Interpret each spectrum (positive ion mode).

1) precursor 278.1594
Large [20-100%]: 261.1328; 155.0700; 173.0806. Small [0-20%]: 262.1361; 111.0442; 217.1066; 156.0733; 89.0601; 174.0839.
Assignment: Neutral losses: NH3 to 261.1328. [M+NH4]+ of C12H20O6; best candidate, uncertain: 1,4,7,10-tetraoxacyclohexadecane-11,16-dione, O=C1CCCCC(=O)OCCOCCOCCO1. (p = 0.61). Retention 2.7 min.
Chance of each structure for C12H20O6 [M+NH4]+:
1,4,7,10-tetraoxacyclohexadecane-11,16-dione, O=C1CCCCC(=O)OCCOCCOCCO1, p=61%
something else, p=39%

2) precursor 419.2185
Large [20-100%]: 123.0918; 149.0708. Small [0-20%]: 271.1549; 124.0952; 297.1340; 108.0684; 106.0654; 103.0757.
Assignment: [M+H]+ of C23H26N6O2; a weak lead is Cc1ccc(NC(=O)NC(C)c2ccccn2)cc1NC(=O)NC(C)c1ccccn1 or something close to it. Class: Benzene and substituted derivatives. (p = 0.51). Retention 2.7 min.

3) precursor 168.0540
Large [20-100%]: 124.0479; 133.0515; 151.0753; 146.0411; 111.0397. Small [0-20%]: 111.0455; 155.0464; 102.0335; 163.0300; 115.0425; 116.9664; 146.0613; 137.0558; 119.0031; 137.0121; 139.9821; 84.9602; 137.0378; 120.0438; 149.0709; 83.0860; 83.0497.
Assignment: Neutral losses: CH5N to 137.0121. Low-mass fragments fit 102.0335 C7H4N+. Retention 2.7 min.

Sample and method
Organism: Homo sapiens
Acquired on: Q Exactive
Preparation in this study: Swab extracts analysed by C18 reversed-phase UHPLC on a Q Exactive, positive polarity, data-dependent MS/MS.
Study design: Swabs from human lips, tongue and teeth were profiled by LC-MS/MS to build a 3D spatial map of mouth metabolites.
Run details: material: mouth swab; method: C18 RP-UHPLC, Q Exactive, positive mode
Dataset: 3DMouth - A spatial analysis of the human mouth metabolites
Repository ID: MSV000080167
